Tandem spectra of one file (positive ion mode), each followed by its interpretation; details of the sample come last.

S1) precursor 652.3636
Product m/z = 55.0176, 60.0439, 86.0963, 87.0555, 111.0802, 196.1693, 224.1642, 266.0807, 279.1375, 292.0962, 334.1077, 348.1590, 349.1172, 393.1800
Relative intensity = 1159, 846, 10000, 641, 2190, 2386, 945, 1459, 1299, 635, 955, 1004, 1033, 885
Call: Low-mass fragments fit 111.0802 C7H11O+, 87.0555 C3H7N2O+, 86.0963 C5H12N+, 60.0439 C2H6NO+, 55.0176 C3H3O+. Commonly read as 86.0963 (leucine or isoleucine immonium), though other structures fit. Formula: undetermined. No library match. RT 789 s.

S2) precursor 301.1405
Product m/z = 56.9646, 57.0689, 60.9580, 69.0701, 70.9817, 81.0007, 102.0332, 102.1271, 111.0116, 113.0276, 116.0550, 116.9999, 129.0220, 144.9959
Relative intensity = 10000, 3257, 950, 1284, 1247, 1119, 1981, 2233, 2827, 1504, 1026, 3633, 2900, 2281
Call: Tentative composition C16H22NaO4+. This scan alone may not settle the call. Some main peaks are unassigned, so the spectrum may be mixed. RT 777 s.

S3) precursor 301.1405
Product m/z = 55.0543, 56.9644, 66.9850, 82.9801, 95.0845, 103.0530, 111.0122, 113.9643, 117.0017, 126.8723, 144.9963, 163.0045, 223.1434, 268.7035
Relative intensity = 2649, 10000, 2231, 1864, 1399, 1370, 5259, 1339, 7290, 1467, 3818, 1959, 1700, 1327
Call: The ion is C16H22NaO4+. This scan alone may not settle the call. Some main peaks are unassigned, so the spectrum may be mixed. RT 780 s.

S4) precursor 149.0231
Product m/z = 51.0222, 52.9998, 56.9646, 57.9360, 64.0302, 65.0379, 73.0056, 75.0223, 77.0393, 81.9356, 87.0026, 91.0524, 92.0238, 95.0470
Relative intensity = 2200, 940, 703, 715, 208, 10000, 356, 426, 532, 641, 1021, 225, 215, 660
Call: The ion is C8H5O3+. This scan alone may not settle the call. RT 775 s.
Peaks: 51.0222: C4H3+; 65.0379: C5H5+; 77.0393: C6H5+

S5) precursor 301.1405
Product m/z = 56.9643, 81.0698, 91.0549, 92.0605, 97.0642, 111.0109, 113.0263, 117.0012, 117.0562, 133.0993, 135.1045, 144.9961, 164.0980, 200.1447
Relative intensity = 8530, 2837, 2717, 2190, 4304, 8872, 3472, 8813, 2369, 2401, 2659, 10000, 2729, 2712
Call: Tentative composition C16H22NaO4+. This scan alone may not settle the call. Some main peaks are unassigned, so the spectrum may be mixed. RT 784 s.

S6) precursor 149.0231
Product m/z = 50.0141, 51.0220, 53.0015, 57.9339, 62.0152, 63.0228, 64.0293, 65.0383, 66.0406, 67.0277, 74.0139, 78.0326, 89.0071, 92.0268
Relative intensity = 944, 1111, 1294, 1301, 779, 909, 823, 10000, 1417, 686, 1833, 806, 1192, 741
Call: The ion is C8H5O3+. This scan alone may not settle the call. RT 781 s.
Peaks: 51.0220: C4H3+; 53.0015: C3HO+; 63.0228: C5H3+; 65.0383: C5H5+

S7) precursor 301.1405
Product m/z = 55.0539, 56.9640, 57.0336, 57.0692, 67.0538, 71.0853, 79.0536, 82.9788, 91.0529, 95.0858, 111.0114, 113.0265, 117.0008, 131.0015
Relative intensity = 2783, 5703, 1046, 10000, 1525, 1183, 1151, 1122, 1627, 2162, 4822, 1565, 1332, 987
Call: Ion C16H22NaO4+, likely [M+Na]+ of C16H22O4; structure open. RT 774 s.
Peaks: 55.0539: C4H7+; 57.0336: C3H5O+; 57.0692: C4H9+; 67.0538: C5H7+; 71.0853: C5H11+; 79.0536: C6H7+; 95.0858: C7H11+

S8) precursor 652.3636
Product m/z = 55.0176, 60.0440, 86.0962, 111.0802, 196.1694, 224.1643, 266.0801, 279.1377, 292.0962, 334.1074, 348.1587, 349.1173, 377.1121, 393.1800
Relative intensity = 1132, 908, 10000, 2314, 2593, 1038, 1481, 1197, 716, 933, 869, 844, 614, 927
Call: Low-mass fragments fit 111.0802 C7H11O+, 86.0962 C5H12N+, 60.0440 C2H6NO+, 55.0176 C3H3O+. Commonly read as 86.0962 (leucine or isoleucine immonium), though other structures fit. Formula: undetermined. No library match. RT 786 s.

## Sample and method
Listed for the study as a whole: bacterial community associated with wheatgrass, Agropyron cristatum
Instrument: Agilent iFunnel 6550 Q-ToF LC/MS System
Study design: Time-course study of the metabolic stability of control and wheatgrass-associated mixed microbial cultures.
Material: mixed microbial culture
Title: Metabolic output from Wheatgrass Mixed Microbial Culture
Keywords: stability, MMC
